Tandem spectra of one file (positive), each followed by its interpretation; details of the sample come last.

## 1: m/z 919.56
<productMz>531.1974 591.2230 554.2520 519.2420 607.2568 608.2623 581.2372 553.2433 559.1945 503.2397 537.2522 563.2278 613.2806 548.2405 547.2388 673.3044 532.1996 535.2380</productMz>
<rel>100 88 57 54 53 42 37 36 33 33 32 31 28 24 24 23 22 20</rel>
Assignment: Not annotated. It comes off at 609 s.

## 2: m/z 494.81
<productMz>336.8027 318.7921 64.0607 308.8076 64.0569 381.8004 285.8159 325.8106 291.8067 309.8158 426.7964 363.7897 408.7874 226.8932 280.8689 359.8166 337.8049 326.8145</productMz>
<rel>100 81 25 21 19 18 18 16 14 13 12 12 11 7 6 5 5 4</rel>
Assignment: Likely inorganic or metal-containing ion. It comes off at 606 s.

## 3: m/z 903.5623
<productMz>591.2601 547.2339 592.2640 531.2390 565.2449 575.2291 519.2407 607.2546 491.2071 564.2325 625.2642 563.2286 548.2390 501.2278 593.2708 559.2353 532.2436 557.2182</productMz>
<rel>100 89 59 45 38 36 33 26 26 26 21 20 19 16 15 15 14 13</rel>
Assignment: No confident match or formula. It comes off at 611 s.

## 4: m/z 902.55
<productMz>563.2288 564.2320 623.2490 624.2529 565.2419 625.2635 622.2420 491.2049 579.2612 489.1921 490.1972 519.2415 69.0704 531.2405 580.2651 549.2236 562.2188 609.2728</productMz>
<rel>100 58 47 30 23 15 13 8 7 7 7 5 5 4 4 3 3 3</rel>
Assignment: Ion formula probably C55H73N4O7+. What was isolated is the M+1 isotope of that ion. It comes off at 604 s.

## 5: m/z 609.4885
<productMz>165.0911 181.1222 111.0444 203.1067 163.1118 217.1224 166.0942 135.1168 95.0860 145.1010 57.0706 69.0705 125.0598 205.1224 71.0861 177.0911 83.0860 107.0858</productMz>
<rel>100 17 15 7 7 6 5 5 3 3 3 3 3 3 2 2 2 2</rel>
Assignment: Small ions: 163.1118 C11H15O+, 111.0444 C6H7O2+. It comes off at 606 s.

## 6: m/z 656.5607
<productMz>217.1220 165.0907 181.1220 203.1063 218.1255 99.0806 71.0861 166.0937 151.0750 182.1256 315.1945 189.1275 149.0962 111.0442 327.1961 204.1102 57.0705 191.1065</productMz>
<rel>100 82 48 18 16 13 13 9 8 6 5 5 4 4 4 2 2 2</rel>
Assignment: Small ions: 99.0806 C6H11O+, 71.0861 C5H11+. It comes off at 608 s.

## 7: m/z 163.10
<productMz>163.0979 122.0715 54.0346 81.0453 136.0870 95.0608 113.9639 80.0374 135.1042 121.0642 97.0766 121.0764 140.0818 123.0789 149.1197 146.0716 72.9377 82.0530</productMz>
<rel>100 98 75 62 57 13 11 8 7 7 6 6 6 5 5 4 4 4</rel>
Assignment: Small ions: 122.0715 C6H8N3+, 121.0764 C7H9N2+, 95.0608 C5H7N2+, 81.0453 C4H5N2+, 54.0346 C3H4N+. It comes off at 614 s.

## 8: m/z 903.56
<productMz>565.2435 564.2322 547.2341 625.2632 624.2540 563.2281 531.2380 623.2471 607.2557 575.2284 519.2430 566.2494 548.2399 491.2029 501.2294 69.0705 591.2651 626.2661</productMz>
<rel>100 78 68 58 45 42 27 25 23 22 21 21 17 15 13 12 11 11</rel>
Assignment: Small ions: 69.0705 C5H9+. It comes off at 608 s.

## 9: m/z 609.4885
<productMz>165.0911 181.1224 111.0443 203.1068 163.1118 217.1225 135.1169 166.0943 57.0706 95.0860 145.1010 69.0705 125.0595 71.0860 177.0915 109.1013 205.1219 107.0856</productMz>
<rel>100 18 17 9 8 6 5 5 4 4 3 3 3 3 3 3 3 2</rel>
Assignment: Small ions: 163.1118 C11H15O+, 111.0443 C6H7O2+. It comes off at 600 s.

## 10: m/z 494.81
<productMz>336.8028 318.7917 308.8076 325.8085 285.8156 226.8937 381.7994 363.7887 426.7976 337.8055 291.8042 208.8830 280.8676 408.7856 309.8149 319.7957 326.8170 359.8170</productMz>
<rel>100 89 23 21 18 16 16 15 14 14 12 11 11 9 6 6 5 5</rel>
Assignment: Likely inorganic or metal-containing ion. It comes off at 614 s.

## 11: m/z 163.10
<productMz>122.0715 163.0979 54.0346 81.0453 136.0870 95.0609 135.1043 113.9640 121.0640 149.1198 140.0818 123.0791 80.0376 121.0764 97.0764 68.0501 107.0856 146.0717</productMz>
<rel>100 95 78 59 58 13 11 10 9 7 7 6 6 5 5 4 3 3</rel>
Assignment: Small ions: 122.0715 C6H8N3+, 121.0764 C7H9N2+, 95.0609 C5H7N2+, 81.0453 C4H5N2+, 54.0346 C3H4N+. It comes off at 607 s.

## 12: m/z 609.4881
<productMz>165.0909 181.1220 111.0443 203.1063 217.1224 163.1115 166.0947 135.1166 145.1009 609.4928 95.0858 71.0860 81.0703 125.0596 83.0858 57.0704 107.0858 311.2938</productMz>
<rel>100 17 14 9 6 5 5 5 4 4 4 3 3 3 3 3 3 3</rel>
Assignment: Small ions: 111.0443 C6H7O2+. It comes off at 613 s.

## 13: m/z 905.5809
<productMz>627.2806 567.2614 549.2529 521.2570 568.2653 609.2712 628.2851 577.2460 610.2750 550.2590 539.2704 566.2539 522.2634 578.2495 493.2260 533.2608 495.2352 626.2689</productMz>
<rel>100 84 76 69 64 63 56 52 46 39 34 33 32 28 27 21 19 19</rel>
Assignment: No confident match or formula. It comes off at 605 s.

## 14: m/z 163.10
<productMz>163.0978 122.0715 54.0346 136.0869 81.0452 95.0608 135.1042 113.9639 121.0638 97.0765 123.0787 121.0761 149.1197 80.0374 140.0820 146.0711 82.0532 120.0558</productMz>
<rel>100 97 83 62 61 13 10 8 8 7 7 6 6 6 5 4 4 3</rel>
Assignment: Small ions: 95.0608 C5H7N2+, 81.0452 C4H5N2+, 54.0346 C3H4N+. It comes off at 597 s.

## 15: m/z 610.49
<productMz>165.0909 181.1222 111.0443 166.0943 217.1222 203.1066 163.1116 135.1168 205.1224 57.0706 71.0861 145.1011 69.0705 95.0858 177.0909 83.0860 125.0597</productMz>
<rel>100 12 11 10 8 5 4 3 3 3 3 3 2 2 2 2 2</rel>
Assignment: Small ions: 111.0443 C6H7O2+. It comes off at 608 s.

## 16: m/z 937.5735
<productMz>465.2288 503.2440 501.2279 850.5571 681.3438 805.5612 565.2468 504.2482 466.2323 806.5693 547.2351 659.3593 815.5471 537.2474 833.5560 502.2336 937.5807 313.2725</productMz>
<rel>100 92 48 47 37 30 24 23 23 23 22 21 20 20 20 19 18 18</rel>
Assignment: Unknown. It comes off at 609 s.

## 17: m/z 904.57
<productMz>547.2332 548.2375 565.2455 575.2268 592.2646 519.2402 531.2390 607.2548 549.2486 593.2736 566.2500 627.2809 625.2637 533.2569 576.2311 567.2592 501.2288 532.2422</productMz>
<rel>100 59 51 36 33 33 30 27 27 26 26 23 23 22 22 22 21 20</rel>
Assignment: Ion formula probably C55H75N4O7+. What was isolated is the M+1 isotope of that ion. It comes off at 610 s.

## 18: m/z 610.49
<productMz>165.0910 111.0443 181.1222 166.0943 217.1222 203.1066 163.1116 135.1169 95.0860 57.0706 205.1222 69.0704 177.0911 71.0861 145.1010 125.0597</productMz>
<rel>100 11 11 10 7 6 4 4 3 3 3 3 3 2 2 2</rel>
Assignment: Small ions: 111.0443 C6H7O2+. It comes off at 611 s.

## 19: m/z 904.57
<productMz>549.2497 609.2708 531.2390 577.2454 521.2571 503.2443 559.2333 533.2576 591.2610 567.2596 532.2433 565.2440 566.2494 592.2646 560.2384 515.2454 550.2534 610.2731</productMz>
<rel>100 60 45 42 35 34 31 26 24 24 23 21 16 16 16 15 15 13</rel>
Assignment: Ion formula probably C55H75N4O7+. What was isolated is the M+1 isotope of that ion. It comes off at 597 s.

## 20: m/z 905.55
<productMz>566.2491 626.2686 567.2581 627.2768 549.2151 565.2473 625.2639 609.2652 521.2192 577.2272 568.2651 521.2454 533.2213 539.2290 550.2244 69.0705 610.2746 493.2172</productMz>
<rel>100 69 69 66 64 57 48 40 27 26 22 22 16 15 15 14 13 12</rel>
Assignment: Small ions: 69.0705 C5H9+. It comes off at 602 s.

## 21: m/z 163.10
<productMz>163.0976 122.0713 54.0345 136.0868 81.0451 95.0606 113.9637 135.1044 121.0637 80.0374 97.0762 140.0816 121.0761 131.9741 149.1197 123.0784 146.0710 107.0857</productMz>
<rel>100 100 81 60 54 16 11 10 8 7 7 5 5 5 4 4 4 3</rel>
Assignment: Small ions: 95.0606 C5H7N2+, 81.0451 C4H5N2+, 54.0345 C3H4N+. It comes off at 603 s.

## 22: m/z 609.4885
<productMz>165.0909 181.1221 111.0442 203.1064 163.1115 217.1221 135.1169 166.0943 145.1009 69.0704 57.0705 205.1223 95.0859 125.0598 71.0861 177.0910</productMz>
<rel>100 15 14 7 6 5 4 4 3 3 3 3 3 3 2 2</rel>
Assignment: Small ions: 111.0442 C6H7O2+. It comes off at 610 s.

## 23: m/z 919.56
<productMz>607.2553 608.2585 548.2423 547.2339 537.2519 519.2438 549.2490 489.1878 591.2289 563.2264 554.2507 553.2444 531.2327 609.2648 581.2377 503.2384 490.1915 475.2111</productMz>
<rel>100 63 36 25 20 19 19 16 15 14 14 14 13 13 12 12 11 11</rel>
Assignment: Unknown. It comes off at 612 s.

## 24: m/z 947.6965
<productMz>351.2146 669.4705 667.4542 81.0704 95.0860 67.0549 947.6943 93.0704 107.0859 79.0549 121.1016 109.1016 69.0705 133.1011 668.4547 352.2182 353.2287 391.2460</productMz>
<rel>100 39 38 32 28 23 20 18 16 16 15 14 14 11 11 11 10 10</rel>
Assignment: Small ions: 109.1016 C8H13+, 107.0859 C8H11+, 95.0860 C7H11+, 93.0704 C7H9+, 81.0704 C6H9+, 79.0549 C6H7+, 69.0705 C5H9+, 67.0549 C5H7+. It comes off at 604 s.

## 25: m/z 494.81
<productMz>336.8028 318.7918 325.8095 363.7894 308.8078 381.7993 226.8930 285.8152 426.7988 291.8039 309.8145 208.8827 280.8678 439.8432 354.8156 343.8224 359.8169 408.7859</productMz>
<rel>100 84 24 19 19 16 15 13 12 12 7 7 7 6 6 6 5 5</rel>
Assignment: Likely inorganic or metal-containing ion. It comes off at 611 s.

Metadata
Sample origin: Euphorbiaceae
MS platform: Q-Exactive Plus
Preparation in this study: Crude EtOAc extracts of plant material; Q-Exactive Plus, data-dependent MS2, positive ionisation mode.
Material: plant crude extract
Method: Q-Exactive Plus, ddMS2, positive mode
Setting: New Caledonia
Extract: ethyl acetate
Data set: New Caledonian Euphorbiaceae part1
